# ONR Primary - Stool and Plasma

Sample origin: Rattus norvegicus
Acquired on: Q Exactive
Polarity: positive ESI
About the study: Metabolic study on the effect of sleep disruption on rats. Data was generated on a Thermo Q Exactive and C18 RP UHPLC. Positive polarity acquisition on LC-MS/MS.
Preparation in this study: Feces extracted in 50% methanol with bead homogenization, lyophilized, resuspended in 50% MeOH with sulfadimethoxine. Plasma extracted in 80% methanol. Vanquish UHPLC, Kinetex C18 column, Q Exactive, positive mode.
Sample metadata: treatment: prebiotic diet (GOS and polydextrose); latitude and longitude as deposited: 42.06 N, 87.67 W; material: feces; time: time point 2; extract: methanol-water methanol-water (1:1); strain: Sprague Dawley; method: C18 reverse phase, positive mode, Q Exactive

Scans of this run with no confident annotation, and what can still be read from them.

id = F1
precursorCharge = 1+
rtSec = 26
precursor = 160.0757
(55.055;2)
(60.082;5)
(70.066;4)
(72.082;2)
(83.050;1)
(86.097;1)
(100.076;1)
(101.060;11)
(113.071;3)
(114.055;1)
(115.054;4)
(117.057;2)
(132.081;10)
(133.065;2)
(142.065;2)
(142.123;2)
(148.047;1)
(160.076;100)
Ion C10H10NO+, likely [M+H]+ of C10H9NO; structure open.

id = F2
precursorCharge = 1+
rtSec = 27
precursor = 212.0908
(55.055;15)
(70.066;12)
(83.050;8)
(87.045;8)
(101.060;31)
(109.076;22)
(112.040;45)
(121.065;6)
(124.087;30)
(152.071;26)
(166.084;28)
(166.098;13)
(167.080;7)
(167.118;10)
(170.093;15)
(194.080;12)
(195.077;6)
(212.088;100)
Mass differences fit H2O to 194.080, C2H4O2 to 152.071. By mass alone: 170.093 C7H12N3O2+, 166.098 C8H12N3O+, 152.071 C8H10NO2+, 121.065 C8H9O+, 112.040 C5H6NO2+, 109.076 C6H9N2+, 101.060 C5H9O2+, 83.050 C5H7O+.

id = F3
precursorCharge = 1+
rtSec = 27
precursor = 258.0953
(70.066;37) <C4H8N+>
(72.081;14) <C4H10N+>
(82.065;11) <C5H8N+>
(84.045;11) <C4H6NO+>
(84.081;39) <C5H10N+>
(86.097;10) <C5H12N+>
(104.108;29) <C5H14NO+>
(125.071;24)
(126.055;10) <C6H8NO2+>
(128.071;30) <C6H10NO2+>
(129.102;13)
(130.087;10) <C6H12NO2+>
(146.027;18)
(177.025;18)
(180.077;12)
(186.113;15)
(198.088;16)
(258.096;100) <precursor>
Ion formula probably C9H17NNaO6+. This ion alone may not settle the call. Confidence 0.66.

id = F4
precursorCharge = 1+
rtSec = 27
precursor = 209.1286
(55.055;21) <C4H7+>
(83.050;14) <C5H7O+>
(84.082;14) <C5H10N+>
(87.045;98) <C4H7O2+>
(101.060;36) <C5H9O2+>
(109.076;26) <C6H9N2+>
(110.060;25) <C6H8NO+ (C5H9NO lost)>
(121.065;8) <C8H9O+ (C3H8N2O lost)>
(123.092;87) <C7H11N2+ (C4H6O2 lost)>
(146.060;7) <C9H8NO+ (C2H9NO lost)>
(148.112;11) <C10H14N+ (CH3NO2 lost)>
(150.054;13) <C8H8NO2+ (C3H9N lost)>
(164.070;15) <C9H10NO2+ (C2H7N lost)>
(182.067;32)
(182.082;9)
(192.065;11)
(192.102;7) <C11H14NO2+ (NH3 lost)>
(209.128;100) <precursor>
Ion formula probably C11H17N2O2+. Confidence 0.78.

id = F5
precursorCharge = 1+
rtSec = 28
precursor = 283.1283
(70.066;12) <C4H8N+>
(74.061;28) <C3H8NO+>
(84.081;27) <C5H10N+>
(100.076;7) <C5H10NO+>
(123.092;19) <C7H11N2+>
(136.062;57)
(136.076;10) <C8H10NO+>
(139.050;8) <C6H7N2O2+>
(150.077;20) <C5H12NO4+>
(165.054;8) <C9H9O3+>
(167.081;9) <C8H11N2O2+>
(182.081;14) <C9H12NO3+>
(193.002;9)
(237.122;13)
(239.138;17)
(264.123;8)
(265.119;12) <C13H17N2O4+ (H2O lost)>
(283.129;100) <precursor>
Ion formula C13H19N2O5+; adduct and structure open. Class: Carboxylic acids and derivatives. Confidence 0.99.

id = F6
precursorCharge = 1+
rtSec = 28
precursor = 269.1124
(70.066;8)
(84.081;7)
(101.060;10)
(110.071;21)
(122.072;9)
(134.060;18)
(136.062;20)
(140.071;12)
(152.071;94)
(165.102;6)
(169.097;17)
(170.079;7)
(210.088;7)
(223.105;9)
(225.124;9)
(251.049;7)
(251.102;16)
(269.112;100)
Formula candidates: C12H17N2O5+ (54% of fragment height). The first would be C12H16N2O5 as [M+H]+. Assuming C12H17N2O5+: fragments: 251.102 C12H15N2O4+, 225.124 C11H17N2O3+, 169.097 C8H13N2O2+, 165.102 C9H13N2O+, 152.071 C8H10NO2+, 140.071 C7H10NO2+, 134.060 C8H8NO+, 101.060 C5H9O2+, 84.081 C5H10N+, 70.066 C4H8N+. Mass differences fit H2O to 251.102, C5H7NO3 to 140.071.

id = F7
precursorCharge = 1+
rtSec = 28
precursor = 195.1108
(55.055;6) <C4H7+>
(58.066;12) <C3H8N+>
(87.045;5) <C4H7O2+>
(96.045;19) <C5H6NO+ (C3H10NNaO lost)>
(101.060;13) <C5H9O2+ (C3H7N2Na lost)>
(107.049;4) <C7H7O+ (CH9N2NaO lost)>
(110.060;7) <C6H8NO+ (C2H8NNaO lost)>
(123.092;4) <C7H11N2+ (CH5NaO2 lost)>
(135.044;38)
(135.092;28) <C8H11N2+ (H5NaO2 lost)>
(136.048;6)
(151.123;26)
(166.072;15)
(167.055;6)
(178.085;4)
(181.059;9)
(191.039;4)
(195.110;100) <precursor>
Ion C8H16N2NaO2+, likely [M+Na]+ of C8H16N2O2; structure open. This ion alone may not settle the call. Confidence 0.75.

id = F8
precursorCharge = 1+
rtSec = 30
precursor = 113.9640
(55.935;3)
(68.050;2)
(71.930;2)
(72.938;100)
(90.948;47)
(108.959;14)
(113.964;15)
Reads as iron adduct ion (FeC2H4NO+). Confidence 0.97.

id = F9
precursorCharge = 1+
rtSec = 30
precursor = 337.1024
(69.034;1)
(70.066;1)
(72.081;2)
(84.081;4) <C5H10N+>
(86.097;1)
(130.087;1)
(216.089;8) <C12H12N2O2+•>
(217.097;1)
(245.092;24) <C13H13N2O3+ (C2H4O4 lost)>
(255.134;1)
(262.094;4)
(263.102;2)
(291.097;60) <C14H15N2O5+ (CH2O2 lost)>
(292.100;4)
(319.128;2)
(320.121;1)
(337.103;100) <precursor>
Ion formula probably C15H17N2O7+. Confidence 0.66.

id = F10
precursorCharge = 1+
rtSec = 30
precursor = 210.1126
(55.055;26) <C4H7+>
(70.066;7) <C4H8N+>
(82.066;7) <C5H8N+>
(83.050;15) <C5H7O+>
(84.081;7) <C5H10N+>
(87.045;17) <C4H7O2+>
(101.060;43) <C5H9O2+>
(110.060;90) <C6H8NO+>
(123.092;18)
(146.060;11) <C9H8NO+ (C2H8O2 lost)>
(154.072;21)
(164.070;12) <C9H10NO2+ (C2H6O lost)>
(164.107;26) <C10H14NO+ (CH2O2 lost)>
(165.041;6)
(182.067;88)
(192.065;9)
(192.102;17) <C11H14NO2+ (H2O lost)>
(210.112;100) <precursor>
Ion C11H16NO3+, likely [M+H]+ of C11H15NO3; structure open. Confidence 0.81.

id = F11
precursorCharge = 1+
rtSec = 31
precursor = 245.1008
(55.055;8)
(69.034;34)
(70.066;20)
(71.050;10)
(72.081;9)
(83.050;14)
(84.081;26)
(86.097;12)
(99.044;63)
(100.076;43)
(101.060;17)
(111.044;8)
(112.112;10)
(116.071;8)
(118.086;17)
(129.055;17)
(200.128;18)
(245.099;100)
By mass alone: 129.055 C6H9O3+, 116.071 C5H10NO2+, 111.044 C6H7O2+, 101.060 C5H9O2+, 100.076 C5H10NO+, 99.044 C5H7O2+, 86.097 C5H12N+, 84.081 C5H10N+, 83.050 C5H7O+, 72.081 C4H10N+.

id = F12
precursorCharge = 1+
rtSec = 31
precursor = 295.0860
(70.066;2)
(72.081;4) <C4H10N+>
(81.045;8) <C4H5N2+>
(84.081;25) <C5H10N+>
(85.065;3)
(86.097;2)
(114.066;47) <C4H8N3O+>
(115.070;3)
(120.081;37) <C8H10N+>
(122.071;33) <C6H8N3+>
(123.079;100) <C6H9N3+•>
(126.092;5) <C7H12NO+>
(129.102;3)
(130.086;12) <C6H12NO2+>
(137.095;7)
(148.060;4)
(206.118;5)
(295.086;95) <precursor>
Ion formula probably C12H15N4O3S+. Confidence 0.72.
Structure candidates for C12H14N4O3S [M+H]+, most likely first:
  13% Cc1ncc(Cn2c(C)c(CC(=O)O)sc2=O)c(N)n1 (in silico)
  87% something else

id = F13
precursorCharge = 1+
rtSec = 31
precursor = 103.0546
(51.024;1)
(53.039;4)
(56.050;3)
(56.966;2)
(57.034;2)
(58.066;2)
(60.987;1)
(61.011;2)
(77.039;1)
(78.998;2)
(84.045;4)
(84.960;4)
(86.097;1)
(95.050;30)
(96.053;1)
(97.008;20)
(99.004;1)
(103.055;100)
Ion formula probably C8H7+. This spectrum alone may not be enough to confirm it.

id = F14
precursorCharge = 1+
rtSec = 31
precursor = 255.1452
(69.034;28) <C4H5O+>
(70.066;31) <C4H8N+>
(81.034;42) <C5H5O+>
(83.050;14) <C5H7O+>
(84.081;20) <C5H10N+>
(85.029;13) <C4H5O2+>
(98.060;15) <C5H8NO+>
(109.076;15) <C6H9N2+>
(111.044;20) <C6H7O2+>
(116.071;18) <C5H10NO2+>
(123.092;67) <C7H11N2+>
(140.082;37) <C6H10N3O+>
(150.091;30) <C9H12NO+>
(195.113;29) <C10H15N2O2+ (CH4N2O lost)>
(196.096;100) <C10H14NO3+ (CH5N3 lost)>
(209.128;31)
(210.124;13) <C10H16N3O2+ (CH3NO lost)>
(236.128;12) <C11H16N4O2+•>
Ion formula probably C11H19N4O3+. Class: Carboxylic acids and derivatives. Confidence 0.69.

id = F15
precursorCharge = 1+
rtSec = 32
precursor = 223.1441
(55.055;36) <C4H7+>
(59.050;7) <C3H7O+>
(83.050;20) <C5H7O+>
(84.081;2)
(101.060;78) <C5H9O2+>
(123.092;100) <C7H11N2+>
(124.095;3)
(165.102;3)
(223.144;85) <precursor>
Ion formula probably C12H19N2O2+. Confidence 0.84.
